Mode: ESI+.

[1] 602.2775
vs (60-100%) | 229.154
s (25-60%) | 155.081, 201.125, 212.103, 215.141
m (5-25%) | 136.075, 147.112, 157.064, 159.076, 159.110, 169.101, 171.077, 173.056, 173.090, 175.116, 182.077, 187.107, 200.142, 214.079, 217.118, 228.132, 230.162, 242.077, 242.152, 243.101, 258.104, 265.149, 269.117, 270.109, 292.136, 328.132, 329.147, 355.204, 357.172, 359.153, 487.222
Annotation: Small ions: 169.101 C13H13+, 147.112 C6H15N2O2+. No confident formula. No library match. Retention time: 107 s.

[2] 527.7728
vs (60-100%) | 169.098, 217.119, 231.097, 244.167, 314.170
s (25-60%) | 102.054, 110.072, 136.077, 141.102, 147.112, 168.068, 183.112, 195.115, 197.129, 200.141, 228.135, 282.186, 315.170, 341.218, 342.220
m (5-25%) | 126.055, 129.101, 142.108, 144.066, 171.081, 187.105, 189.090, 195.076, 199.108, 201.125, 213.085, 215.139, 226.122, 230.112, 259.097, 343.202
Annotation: Small ions: 147.112 C6H15N2O2+, 144.066 C6H10NO3+, 142.108 C5H12N5+, 136.077 C8H10NO+, 126.055 C6H8NO2+, 102.054 C4H8NO2+. No confident formula. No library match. Retention time: 108 s.

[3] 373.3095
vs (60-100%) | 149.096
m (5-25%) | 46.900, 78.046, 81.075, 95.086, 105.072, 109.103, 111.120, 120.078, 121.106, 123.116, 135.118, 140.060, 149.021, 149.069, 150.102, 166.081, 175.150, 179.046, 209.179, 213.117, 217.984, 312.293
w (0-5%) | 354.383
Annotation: Small ions: 135.118 C10H15+, 95.086 C7H11+. No confident formula. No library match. Retention time: 302 s.

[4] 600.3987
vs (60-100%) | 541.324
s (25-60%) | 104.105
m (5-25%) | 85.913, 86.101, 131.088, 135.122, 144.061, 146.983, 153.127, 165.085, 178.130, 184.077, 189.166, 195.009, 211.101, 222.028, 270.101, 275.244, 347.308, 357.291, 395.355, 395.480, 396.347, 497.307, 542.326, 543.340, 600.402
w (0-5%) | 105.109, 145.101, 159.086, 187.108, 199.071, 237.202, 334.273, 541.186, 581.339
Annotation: Likely formula C30H60NO7P ([M+Na]+, ion C30H60NNaO7P+). Likely class: Glycerophospholipids. Retention time: 321 s.
Peaks:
  145.101 C11H13+
  146.983 C4H4O4P+
  153.127 C10H17O+
  184.077 C12H10NO+
  541.324 C27H51NaO7P+
  543.340 C27H53NaO7P+
  600.402 C30H60NNaO7P+ (precursor)

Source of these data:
Organism or sample type: Mus musculus
MS platform: impact
Material: feces
Genotype: ApoE knockout
Dataset: ApoE-Knockout Mice Hypoxia Antibiotics
MassIVE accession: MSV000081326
